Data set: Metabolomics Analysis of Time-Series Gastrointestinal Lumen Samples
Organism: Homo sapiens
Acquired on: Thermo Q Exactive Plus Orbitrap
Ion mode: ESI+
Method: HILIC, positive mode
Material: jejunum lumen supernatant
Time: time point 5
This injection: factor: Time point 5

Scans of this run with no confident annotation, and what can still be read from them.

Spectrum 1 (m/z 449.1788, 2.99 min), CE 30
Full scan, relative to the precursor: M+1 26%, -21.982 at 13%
287.126 999 C15H20NaO4+ (loss of C6H10O5)
449.179 954 C21H30NaO9+ precursor
-> Tentative composition C21H30NaO9+. This scan alone may not settle the call. Estimated probability 0.76.

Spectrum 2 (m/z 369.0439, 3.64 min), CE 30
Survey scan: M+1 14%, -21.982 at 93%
369.044 999 C13H14NaO11+ precursor
355.028 850 C12H12NaO11+ (loss of CH2)
337.017 79 C12H10NaO10+ (loss of CH4O)
-> Likely formula C13H14O11 ([M+Na]+, ion C13H14NaO11+). This ion alone may not settle the call. Estimated probability 0.74.

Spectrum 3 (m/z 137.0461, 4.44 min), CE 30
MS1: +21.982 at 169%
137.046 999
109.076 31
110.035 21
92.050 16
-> Tentative composition C5H5N4O+.

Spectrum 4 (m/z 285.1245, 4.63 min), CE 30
243.113 999 C14H15N2O2+ (loss of C2H2O)
285.124 805 C16H17N2O3+ precursor
228.090 153 C13H12N2O2+•
257.127 123
226.085 120
198.092 37
-> Likely formula C16H16N2O3 ([M+H]+, ion C16H17N2O3+). Estimated probability 0.76.

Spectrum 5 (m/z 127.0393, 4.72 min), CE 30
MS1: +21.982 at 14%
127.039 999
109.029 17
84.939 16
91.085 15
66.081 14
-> Ion formula C6H7O3+; adduct and structure open.

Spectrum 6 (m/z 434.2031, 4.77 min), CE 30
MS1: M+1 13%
227.092 999 C11H15O5+
155.071 296 C8H11O3+
197.957 144
227.069 58
73.028 58 C3H5O2+
181.051 54 C9H9O4+
209.153 43 C13H21O2+
167.861 33
-> Likely formula C19H28O10 ([M+NH4]+, ion C19H32NO10+). Estimated probability 0.86.

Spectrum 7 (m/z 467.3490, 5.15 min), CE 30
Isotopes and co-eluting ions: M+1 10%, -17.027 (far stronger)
414.301 999 C26H40NO3+ (loss of 2 H2O + NH3)
432.312 143 C26H42NO4+ (loss of H2O + NH3)
152.603 90
147.583 81
55.307 78
-> [M+NH4]+ of C26H43NO5; probably glycodeoxycholic acid, CC(CCC(=O)NCC(=O)O)C1CCC2C3CCC4CC(O)CCC4(C)C3CC(O)C12C or a near isomer. Estimated probability 0.78.
Possible structures for C26H43NO5 [M+NH4]+ (probability): glycodeoxycholic acid, CC(CCC(=O)NCC(=O)O)C1CCC2C3CCC4CC(O)CCC4(C)C3CC(O)C12C 0.32; Glycohyodeoxycholic acid, CC(CCC(=O)NCC(=O)O)C1CCC2C3CC(O)C4CC(O)CCC4(C)C3CCC12C 0.05; none of these 0.63

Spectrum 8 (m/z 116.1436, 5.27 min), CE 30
116.144 999 C7H18N+ precursor
74.097 864 C4H12N+ (loss of C3H6)
109.853 48
-> Likely formula C7H17N ([M+H]+, ion C7H18N+). This scan alone may not settle the call. Estimated probability 0.82.
Possible structures for C7H17N [M+H]+ (probability): CCCN(CC)CC 0.24; Heptylamine, CCCCCCCN 0.08; N-methyl-N-propan-2-ylpropan-2-amine, CC(C)N(C)C(C)C 0.04; none of these 0.64

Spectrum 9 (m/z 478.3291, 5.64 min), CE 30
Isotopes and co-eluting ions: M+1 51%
478.330 999 C24H49NO6P+ precursor
86.097 455 C5H12N+
163.016 148 C5H8O4P+
419.257 118 C21H40O6P+ (loss of C3H9N)
125.000 91 C2H6O4P+
181.026 43 C5H10O5P+
184.073 37 C5H15NO4P+
57.070 34 C4H9+
71.073 34
306.280 31 C20H36NO+ (loss of C4H13O5P)
71.086 26 C5H11+
95.086 22 C7H11+
196.847 21
85.101 16
-> Probably LPC 16:0, C24H50NO7P, as [M+H-H2O]+. Estimated probability 0.82.

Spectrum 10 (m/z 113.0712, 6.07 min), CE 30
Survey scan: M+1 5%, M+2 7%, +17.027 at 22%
95.061 999 C5H7N2+ (loss of H2O)
113.071 599 C5H9N2O+ precursor
70.065 212 C4H8N+ (loss of HNCO)
96.081 181
-> Likely formula C5H8N2O ([M+H]+, ion C5H9N2O+). Estimated probability 0.72.

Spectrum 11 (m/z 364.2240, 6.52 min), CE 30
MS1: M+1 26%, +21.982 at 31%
72.081 999 C4H10N+
171.150 795 C9H19N2O+ (loss of C10H11NO3)
199.144 355 C10H19N2O2+ (loss of C9H11NO2)
166.087 92 C9H12NO2+ (loss of C10H18N2O2)
265.155 67 C14H21N2O3+ (loss of C5H9NO)
120.082 61 C8H10N+
-> [M+H]+ of C19H29N3O4; probably Val-Val-Phe, CC(C)C(N)C(=O)NC(C(=O)NC(Cc1ccccc1)C(=O)O)C(C)C or a near isomer. Estimated probability 0.76.
Possible structures for C19H29N3O4 [M+H]+ (probability): Val-Val-Phe, CC(C)C(N)C(=O)NC(C(=O)NC(Cc1ccccc1)C(=O)O)C(C)C 0.76; none of these 0.24

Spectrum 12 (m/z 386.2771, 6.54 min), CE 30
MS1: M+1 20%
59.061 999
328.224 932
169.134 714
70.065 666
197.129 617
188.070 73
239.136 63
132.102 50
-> Tentative formulas, best first: C18H36N5O4+, score 0.84. The first would be C18H35N5O4 as [M+H]+. Assuming C18H36N5O4+: fragments: 328.224 C16H30N3O4+, 197.129 C10H17N2O2+, 169.134 C9H17N2O+, 132.102 C6H14NO2+, 70.065 C4H8N+, 59.061 C2H7N2+.

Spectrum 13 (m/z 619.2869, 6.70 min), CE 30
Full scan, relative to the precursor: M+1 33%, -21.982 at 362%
619.286 999 C27H49NaO12P+ precursor
314.278 900
439.223 501 C21H37NaO6P+ (loss of C6H12O6)
313.274 449 C19H37O3+
283.020 429 C6H13NaO9P+
337.273 236 C19H38NaO3+
265.009 203 C6H11NaO8P+
155.011 119
95.086 61 C7H11+
176.993 59 C3H7NaO5P+
457.231 52
81.070 52 C6H9+
377.270 49 C23H37O4+
109.101 49 C8H13+
203.054 47 C6H12NaO6+
185.036 41
71.086 39 C5H11+
69.070 32
195.005 31
-> Ion formula C27H49NaO12P+; adduct and structure open. Likely class: Glycerophospholipids. This ion alone may not settle the call. Estimated probability 0.98.

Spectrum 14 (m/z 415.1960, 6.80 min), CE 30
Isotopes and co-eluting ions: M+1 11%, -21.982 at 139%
415.196 999 C19H28N4NaO5+ precursor
302.113 592 C15H19NaO5+•
119.086 194 C9H11+
155.043 190 C4H8N2NaO3+
413.049 28
306.383 25
76.983 23
-> Tentatively Asn-Phe-Leu, CC(C)CC(NC(=O)C(Cc1ccccc1)NC(=O)C(N)CC(N)=O)C(=O)O or a related isomer (C19H28N4O5, [M+Na]+). Likely class: Polypeptides. This ion alone may not settle the call. Estimated probability 0.52.

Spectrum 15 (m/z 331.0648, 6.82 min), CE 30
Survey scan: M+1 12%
331.064 999 C11H16NaO10+ precursor
313.053 131 C11H14NaO9+ (loss of H2O)
271.044 26 C9H12NaO8+ (loss of C2H4O2)
82.902 18
-> Tentative composition C11H16NaO10+. Estimated probability 0.81.

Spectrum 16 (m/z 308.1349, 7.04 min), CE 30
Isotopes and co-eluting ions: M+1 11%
115.039 999 C5H7O3+ (loss of C7H15NO5)
199.151 355
263.077 314 C10H15O8+ (loss of C2H7N)
245.066 294 C10H13O7+ (loss of C2H9NO)
250.144 177
115.888 174
304.179 166
68.101 162
144.922 157
68.014 155
-> Tentative composition C12H22NO8+. Estimated probability 0.62.
